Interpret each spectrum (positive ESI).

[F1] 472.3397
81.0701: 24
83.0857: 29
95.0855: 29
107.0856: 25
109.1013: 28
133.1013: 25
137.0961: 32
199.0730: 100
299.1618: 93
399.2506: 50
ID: Fragments with one fitting formula: 137.0961 C9H13O+, 133.1013 C10H13+, 109.1013 C8H13+, 107.0856 C8H11+, 95.0855 C7H11+, 83.0857 C6H11+, 81.0701 C6H9+. No confident formula. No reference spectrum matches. Eluted at 10.5 min.

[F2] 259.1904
83.0493: 14 (C5H7O+)
101.0597: 87 (C5H9O2+)
111.0440: 86 (C6H7O2+)
129.0546: 100 (C6H9O3+)
147.0652: 81 (C6H11O4+)
ID: [M+H]+ of C14H26O4; probably Mono(2-ethylhexyl) adipate, CCCCC(CC)COC(=O)CCCCC(=O)O or a near isomer. Likely class: Fatty Acyls. (p = 0.82). Eluted at 10.2 min.
Candidates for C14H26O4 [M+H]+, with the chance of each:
- Mono(2-ethylhexyl) adipate, CCCCC(CC)COC(=O)CCCCC(=O)O: 0.20
- Diisobutyl adipate, CC(C)COC(=O)CCCCC(=O)OCC(C)C: 0.04
- something else: 0.76

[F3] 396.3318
83.0857: 3
85.1013: 24 (C6H13+)
89.0598: 100 (C4H9O2+)
133.0859: 54 (C6H13O3+)
151.0966: 4 (C6H15O4+)
177.1122: 9 (C8H17O4+)
229.2163: 6
239.1490: 19 (C10H23O6+)
273.2427: 3
379.3056: 29 (C20H43O6+ (loss of NH3))
ID: [M+NH4]+ of C20H42O6; a weak lead is 2-[2-[2-[2-(2-decoxyethoxy)ethoxy]ethoxy]ethoxy]ethanol, CCCCCCCCCCOCCOCCOCCOCCOCCO or something close to it. Likely class: Organooxygen compounds. (p = 0.52). Eluted at 10.4 min.
Candidates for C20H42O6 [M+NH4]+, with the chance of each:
- 2-[2-[2-[2-(2-decoxyethoxy)ethoxy]ethoxy]ethoxy]ethanol, CCCCCCCCCCOCCOCCOCCOCCOCCO: 0.52
- CCCCC(C)CCCCOCCOCCOCCOCCOCCO: 0.06
- CCCCCCC(C)CCOCCOCCOCCOCCOCCO: 0.05
- CC(C)CCCCCCCOCCOCCOCCOCCOCCO: 0.04
- CCCCCC(C)CCCOCCOCCOCCOCCOCCO: 0.04
- something else: 0.29

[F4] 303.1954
81.0701: 35 (C6H9+)
95.0856: 37 (C7H11+)
109.1011: 28 (C8H13+)
114.9946: 76
119.0856: 32 (C9H11+)
227.1432: 40 (C16H19O+ (loss of C3H8O2))
243.1380: 35 (C16H19O2+ (loss of C3H8O))
271.1333: 39
285.1851: 38 (C19H25O2+ (loss of H2O))
303.1955: 100 (precursor)
ID: The ion is C19H27O3+. (p = 1.00). Eluted at 10.1 min.

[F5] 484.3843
85.1013: 24 (C6H13+)
87.0442: 4 (C4H7O2+)
89.0598: 100 (C4H9O2+)
117.0910: 5 (C6H13O2+)
133.0860: 56 (C6H13O3+)
177.1124: 14 (C8H17O4+)
229.2164: 8 (C14H29O2+)
273.2426: 5
327.2015: 9 (C14H31O8+)
467.3582: 13 (C24H51O8+ (loss of NH3))
ID: [M+NH4]+ of C24H50O8; a weak lead is CCCCCCCCCCOCCOCCOCCOCCOCCOCCOCCO or something close to it. Likely class: Organooxygen compounds. (p = 0.66). Eluted at 10.4 min.
Candidates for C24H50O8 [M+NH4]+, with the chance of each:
- CCCCCCCCCCOCCOCCOCCOCCOCCOCCOCCO: 0.66
- something else: 0.34

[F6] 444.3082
83.0857: 17 (C6H11+)
98.9842: 10 (H4O4P+)
101.0962: 22 (C6H13O+)
124.9999: 4 (C2H6O4P+)
143.0105: 12 (C2H8O5P+)
199.0730: 100 (C6H16O5P+)
225.0887: 3
299.1620: 76 (C12H28O6P+)
315.1803: 3
399.2509: 40 (C18H40O7P+ (loss of C2H7N))
ID: Ion C20H47NO7P+, likely [M+NH4]+ of C20H43O7P; structure open. (p = 0.85). Eluted at 10.5 min.
Candidates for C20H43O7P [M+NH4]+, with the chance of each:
- CCCCCCOCCOP(=O)(OCCOCCCC)OCCOCCCC (in silico): 0.10
- something else: 0.90

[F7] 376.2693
81.0701: 26 (C6H9+)
149.1326: 66 (C11H17+)
167.1432: 39 (C11H19O+)
231.1578: 32
243.1956: 41 (C14H27O3+)
245.1749: 100 (C13H25O4+)
249.1852: 43 (C16H25O2+)
267.1959: 68 (C16H27O3+)
277.1801: 34 (C17H25O3+ (loss of C2H13NO3))
299.2228: 36 (C17H31O4+ (loss of C2H7NO2))
ID: Ion C19H38NO6+, likely [M+NH4]+ of C19H34O6; structure open. (p = 0.83). Eluted at 10.4 min.

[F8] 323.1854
95.0856: 32 (C7H11+)
147.1170: 33 (C11H15+)
207.1017: 30 (C12H15O3+)
231.1382: 44 (C15H19O2+ (loss of C3H8O3))
239.1274: 31 (C13H19O4+ (loss of C5H8O))
273.1860: 44
279.1942: 35
291.1605: 55
291.1967: 69
323.1848: 100 (precursor)
ID: Tentative composition C18H27O5+. A better scan would help confirm this. (p = 0.71). Eluted at 10.3 min.

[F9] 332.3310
91.0542: 47 (C7H7+)
240.2686: 28 (C16H34N+ (loss of C7H8))
332.3312: 100 (precursor)
ID: Benzyl-dimethyl-tetradecylammonium, CCCCCCCCCCCCCC[N+](C)(C)Cc1ccccc1 or a close isomer (C23H42N, [M]+). Likely class: Benzene and substituted derivatives. (p = 0.97). Eluted at 10.2 min.
Candidates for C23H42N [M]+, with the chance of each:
- Benzyl-dimethyl-tetradecylammonium, CCCCCCCCCCCCCC[N+](C)(C)Cc1ccccc1: 0.97
- something else: 0.03

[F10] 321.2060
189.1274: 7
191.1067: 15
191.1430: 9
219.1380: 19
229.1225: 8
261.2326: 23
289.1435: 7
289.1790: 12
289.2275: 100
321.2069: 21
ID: The ion is C19H29O4+. Eluted at 10.1 min.

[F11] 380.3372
79.0544: 27 (C6H7+)
81.0701: 21 (C6H9+)
91.0543: 100 (C7H7+)
93.0699: 20 (C7H9+)
102.0550: 19
105.0700: 65 (C8H9+)
114.0551: 18
119.0856: 38 (C9H11+)
128.0343: 20
160.0605: 36
ID: [M+NH4]+ of C20H42O5; probably 3,6,9,12-Tetraoxatetracosan-1-ol, CCCCCCCCCCCCOCCOCCOCCOCCO or a near isomer. Likely class: Organooxygen compounds. A better scan would help confirm this. (p = 0.72). Eluted at 10.5 min.
Candidates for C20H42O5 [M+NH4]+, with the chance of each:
- 3,6,9,12-Tetraoxatetracosan-1-ol, CCCCCCCCCCCCOCCOCCOCCOCCO: 0.32
- something else: 0.68

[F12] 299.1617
81.0701: 7 (C6H9+)
83.0857: 37 (C6H11+)
95.0856: 7 (C7H11+)
98.9842: 19 (H4O4P+)
101.0962: 36 (C6H13O+)
119.0856: 8 (C9H11+)
133.1011: 7 (C10H13+)
143.0106: 19 (C2H8O5P+)
199.0730: 100 (C6H16O5P+)
299.1626: 40 (precursor)
ID: [M+H]+ of C12H27O6P; probably Bis(2-butoxyethyl) hydrogen phosphate, CCCCOCCOP(=O)(O)OCCOCCCC or a near isomer. Likely class: Organic phosphoric acids and derivatives. (p = 0.82). Eluted at 10.5 min.
Candidates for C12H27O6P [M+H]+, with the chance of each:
- Bis(2-butoxyethyl) hydrogen phosphate, CCCCOCCOP(=O)(O)OCCOCCCC: 0.18
- something else: 0.82

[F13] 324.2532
145.1011: 11 (C11H13+)
159.1168: 11 (C12H15+)
191.1064: 9
201.1636: 15
205.1222: 6
219.1742: 3
247.1692: 100 (C16H23O2+ (loss of C3H11NO))
279.1953: 19 (C17H27O3+ (loss of C2H7N))
ID: Ion C19H34NO3+, likely [M+NH4]+ of C19H30O3; structure open. (p = 0.88). Eluted at 10.4 min.

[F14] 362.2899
85.1013: 36 (C6H13+)
95.0855: 36 (C7H11+)
113.0961: 48 (C7H13O+)
121.1012: 34 (C9H13+)
139.1118: 32 (C9H15O+)
165.1275: 27 (C11H17O+)
217.1434: 24 (C11H21O4+)
277.2163: 88 (C18H29O2+ (loss of CH11NO3))
295.2269: 44 (C18H31O3+ (loss of CH9NO2))
309.2425: 100 (C19H33O3+ (loss of 2 H2O + NH3))
ID: A weak lead: FA 18:1;O3 methyl ester, C19H36O5, [M+NH4]+. (p = 0.56). Eluted at 10.2 min.

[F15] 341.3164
81.0701: 48 (C6H9+)
93.0700: 35 (C7H9+)
95.0856: 51 (C7H11+)
107.0856: 35 (C8H11+)
109.1013: 40 (C8H13+)
121.1012: 41 (C9H13+)
135.1169: 32 (C10H15+)
261.2215: 31
279.2322: 100
296.2589: 92 (C18H34NO2+ (loss of C2H7N))
ID: The ion is C20H41N2O2+. Another ion of the same compound would help confirm this. (p = 0.90). Eluted at 10.4 min.

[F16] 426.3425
81.0701: 23 (C6H9+)
85.1013: 33 (C6H13+)
89.0598: 100 (C4H9O2+)
95.0856: 25 (C7H11+)
123.0804: 21 (C8H11O+)
129.0547: 20 (C6H9O3+)
133.0860: 50 (C6H13O3+)
221.1538: 56 (C14H21O2+)
253.1800: 27
409.3156: 21 (C21H45O7+ (loss of NH3))
ID: Ion C21H48NO7+, likely [M+NH4]+ of C21H44O7; structure open. Likely class: Organooxygen compounds. A better scan would help confirm this. (p = 0.91). Eluted at 10.1 min.
Candidates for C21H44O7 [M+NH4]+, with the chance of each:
- CCCCCCCCCOCCOCCOCCOCCOCCOCCO: 0.16
- something else: 0.84

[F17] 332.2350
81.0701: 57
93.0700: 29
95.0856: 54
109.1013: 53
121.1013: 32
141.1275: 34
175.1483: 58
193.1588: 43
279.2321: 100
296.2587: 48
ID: Mass differences fit HCl to 296.2587. Fragments with one fitting formula: 141.1275 C9H17O+, 121.1013 C9H13+, 109.1013 C8H13+, 95.0856 C7H11+, 93.0700 C7H9+, 81.0701 C6H9+. No confident formula. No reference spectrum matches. Eluted at 10.6 min.

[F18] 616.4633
81.0703: 13 (C6H9+)
85.1012: 30 (C6H13+)
89.0598: 100 (C4H9O2+)
95.0858: 14 (C7H11+)
117.0916: 15 (C6H13O2+)
121.1014: 13 (C9H13+)
133.0860: 57 (C6H13O3+)
133.1012: 17 (C10H13+)
161.0967: 14 (C11H13O+)
177.1129: 15 (C8H17O4+)
ID: [M+NH4]+ of C30H62O11; a weak lead is CCCCCCCCCCOCCOCCOCCOCCOCCOCCOCCOCCOCCOCCO or something close to it. (p = 0.50). Eluted at 10.4 min.
Candidates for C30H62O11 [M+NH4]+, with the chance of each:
- CCCCCCCCCCOCCOCCOCCOCCOCCOCCOCCOCCOCCOCCO: 0.35
- something else: 0.65

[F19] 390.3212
85.1013: 20 (C6H13+)
95.0856: 23 (C7H11+)
113.0962: 33 (C7H13O+)
165.1275: 24 (C11H17O+)
185.1175: 22 (C10H17O3+)
217.1436: 22 (C11H21O4+)
277.2165: 71 (C18H29O2+)
295.2271: 34 (C18H31O3+ (loss of C3H13NO2))
309.2426: 100 (C19H33O3+ (loss of C2H11NO2))
327.2535: 22 (C19H35O4+ (loss of C2H9NO))
ID: Tentative composition C21H44NO5+. (p = 0.64). Eluted at 10.2 min.

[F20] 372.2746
81.0701: 19 (C6H9+)
95.0856: 20 (C7H11+)
109.1013: 14 (C8H13+)
121.1013: 14 (C9H13+)
133.1013: 16 (C10H13+)
137.0598: 38 (C8H9O2+)
277.1802: 100 (C17H25O3+ (loss of C3H13NO2))
295.1908: 51 (C17H27O4+ (loss of C3H11NO))
309.2081: 17
354.3157: 13
ID: Tentative composition C20H38NO5+. (p = 0.75). Eluted at 10.1 min.

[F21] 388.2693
95.0855: 35 (C7H11+)
163.1119: 61 (C11H15O+)
191.1068: 40 (C12H15O2+)
223.1321: 31
241.1433: 44 (C13H21O4+)
261.1854: 38 (C17H25O2+)
279.1957: 100 (C17H27O3+)
289.1801: 80 (C18H25O3+ (loss of C2H13NO3))
293.2117: 35 (C18H29O3+ (loss of C2H9NO3))
321.2065: 96 (C19H29O4+ (loss of CH9NO2))
ID: Tentative composition C20H38NO6+. (p = 0.61). Eluted at 10.3 min.

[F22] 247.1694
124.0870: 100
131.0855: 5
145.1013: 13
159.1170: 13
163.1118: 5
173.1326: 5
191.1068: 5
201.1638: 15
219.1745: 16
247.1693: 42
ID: The ion is C16H23O2+. A better scan would help confirm this. Eluted at 10.3 min.

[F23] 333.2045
81.0701: 32 (C6H9+)
91.0544: 50 (C7H7+)
95.0856: 36 (C7H11+)
107.0856: 29 (C8H11+)
119.0856: 27 (C9H11+)
252.1678: 51
270.1784: 39
301.1800: 32
315.1959: 27
333.2056: 100 (precursor)
ID: Ion C18H30NaO4+, likely [M+Na]+ of C18H30O4; structure open. A better scan would help confirm this. (p = 0.83). Eluted at 10.3 min.

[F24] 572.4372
83.0856: 3
85.1013: 24 (C6H13+)
87.0442: 6 (C4H7O2+)
89.0598: 100 (C4H9O2+)
117.0911: 8 (C6H13O2+)
133.0860: 55 (C6H13O3+)
177.1122: 15 (C8H17O4+)
229.2164: 8 (C14H29O2+)
273.2428: 4 (C16H33O3+)
555.4113: 5 (C28H59O10+ (loss of NH3))
ID: [M+NH4]+ of C28H58O10; a weak lead is CCCCCCCCCCOCCOCCOCCOCCOCCOCCOCCOCCOCCO or something close to it. Likely class: Organooxygen compounds. (p = 0.52). Eluted at 10.4 min.
Candidates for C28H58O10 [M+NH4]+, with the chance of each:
- CCCCCCCCCCOCCOCCOCCOCCOCCOCCOCCOCCOCCO: 0.52
- CC(C)CCCCCCCOCCOCCOCCOCCOCCOCCOCCOCCOCCO: 0.04
- something else: 0.44

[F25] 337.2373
137.0598: 64 (C8H9O2+)
139.0155: 15
189.1275: 26 (C13H17O+)
199.1118: 20
205.1224: 22 (C13H17O2+)
217.1226: 29
245.1901: 78 (C17H25O+ (loss of C3H8O3))
255.1745: 14 (C18H23O+ (loss of C2H10O3))
273.1851: 100 (C18H25O2+ (loss of C2H8O2))
305.2110: 70 (C19H29O3+ (loss of CH4O))
ID: Ion C20H33O4+, likely [M+H]+ of C20H32O4; structure open. (p = 0.83). Eluted at 10.5 min.
Candidates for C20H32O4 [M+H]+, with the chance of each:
- dimethyl 3,6-dipentylocta-2,4,6-trienedioate, CCCCCC(C=CC(=CC(=O)OC)CCCCC)=CC(=O)OC: 0.10
- something else: 0.90

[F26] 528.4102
85.1014: 22 (C6H13+)
87.0443: 5 (C4H7O2+)
89.0598: 100 (C4H9O2+)
117.0911: 6 (C6H13O2+)
133.0860: 56 (C6H13O3+)
177.1123: 15 (C8H17O4+)
229.2164: 8 (C14H29O2+)
273.2427: 4 (C16H33O3+)
371.2277: 5 (C16H35O9+)
511.3842: 9 (C26H55O9+ (loss of NH3))
ID: [M+NH4]+ of C26H54O9; a weak lead is CCCCCCCCCCOCCOCCOCCOCCOCCOCCOCCOCCO or something close to it. Likely class: Organooxygen compounds. (p = 0.70). Eluted at 10.4 min.
Candidates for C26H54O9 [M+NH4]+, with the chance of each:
- CCCCCCCCCCOCCOCCOCCOCCOCCOCCOCCOCCO: 0.70
- something else: 0.30

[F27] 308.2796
83.0857: 2
85.1013: 24 (C6H13+)
89.0598: 100
100.1121: 3
107.0703: 5 (C4H11O3+)
133.0860: 32
151.0966: 74 (C6H15O4+)
229.2165: 3
291.2531: 25 (C16H35O4+ (loss of NH3))
ID: [M+NH4]+ of C16H34O4; a weak lead is 2-[2-(2-decoxyethoxy)ethoxy]ethanol, CCCCCCCCCCOCCOCCOCCO or something close to it. Likely class: Organooxygen compounds. (p = 0.56). Eluted at 10.5 min.
Candidates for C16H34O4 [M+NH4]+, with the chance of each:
- 2-[2-(2-decoxyethoxy)ethoxy]ethanol, CCCCCCCCCCOCCOCCOCCO: 0.56
- 2-[2-[2-(8-methylnonoxy)ethoxy]ethoxy]ethanol, CC(C)CCCCCCCOCCOCCOCCO: 0.11
- something else: 0.33

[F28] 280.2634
81.0701: 49 (C6H9+)
95.0856: 55 (C7H11+)
109.1013: 34 (C8H13+)
149.0235: 25
150.0269: 26
220.1779: 56
230.1622: 30
245.2268: 29 (C18H29+ (loss of H2O + NH3))
248.1729: 100
263.2372: 25 (C18H31O+ (loss of NH3))
ID: Tentative composition C18H34NO+. (p = 0.89). Eluted at 10.3 min.

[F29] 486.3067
83.0494: 27 (C5H7O+)
95.0856: 24 (C7H11+)
111.0441: 100 (C6H7O2+)
115.0754: 84 (C6H11O2+)
129.0547: 39 (C6H9O3+)
143.0704: 84 (C7H11O3+)
161.0811: 73 (C7H13O4+)
236.1496: 23 (C10H22NO5+)
281.2113: 75 (C17H29O3+)
309.2070: 24 (C18H29O4+)
ID: Tentative composition C25H44NO8+. (p = 0.84). Eluted at 10.4 min.

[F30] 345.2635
81.0701: 47 (C6H9+)
85.1013: 46 (C6H13+)
93.0700: 39 (C7H9+)
95.0856: 66 (C7H11+)
113.0961: 52 (C7H13O+)
121.1012: 67 (C9H13+)
139.1119: 55 (C9H15O+)
277.2165: 100 (C18H29O2+ (loss of CH8O3))
295.2271: 39 (C18H31O3+ (loss of CH6O2))
309.2433: 51 (C19H33O3+ (loss of 2 H2O))
ID: A weak lead: FA 18:1;O3 methyl ester, C19H36O5, [M+H]+. (p = 0.54). Eluted at 10.3 min.

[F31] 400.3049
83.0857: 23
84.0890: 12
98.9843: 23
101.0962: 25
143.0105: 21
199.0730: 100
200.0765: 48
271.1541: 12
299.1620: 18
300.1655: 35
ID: Ion C22H42NO5+, likely [M+NH4]+ of C22H38O5; structure open. Much of the strong signal is not assigned to this ion. Eluted at 10.5 min.

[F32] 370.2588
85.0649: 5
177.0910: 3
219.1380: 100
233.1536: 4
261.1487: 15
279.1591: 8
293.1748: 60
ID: Ion C20H36NO5+, likely [M+NH4]+ of C20H32O5; structure open. Much of the strong signal is not assigned to this ion. Eluted at 10.4 min.

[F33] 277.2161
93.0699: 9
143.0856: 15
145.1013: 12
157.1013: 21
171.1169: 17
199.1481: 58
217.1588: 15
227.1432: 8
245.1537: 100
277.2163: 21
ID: The ion is C18H29O2+. Much of the strong signal is not assigned to this ion. Eluted at 10.2 min.

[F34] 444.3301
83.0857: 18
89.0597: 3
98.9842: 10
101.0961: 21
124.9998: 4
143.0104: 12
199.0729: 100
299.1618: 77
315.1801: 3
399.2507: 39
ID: Ion C24H46NO6+, likely [M+NH4]+ of C24H42O6; structure open. Much of the strong signal is not assigned to this ion. Eluted at 10.5 min.

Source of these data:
Source given for the study: environmental samples
Mass spectrometer: Q Exactive
Study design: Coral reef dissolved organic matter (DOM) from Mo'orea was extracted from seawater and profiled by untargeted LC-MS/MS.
Material: seawater DOM (PPL extract)
Setting: coral reef, Mo'orea
Method: Q Exactive LC-MS/MS, PPL extract
Data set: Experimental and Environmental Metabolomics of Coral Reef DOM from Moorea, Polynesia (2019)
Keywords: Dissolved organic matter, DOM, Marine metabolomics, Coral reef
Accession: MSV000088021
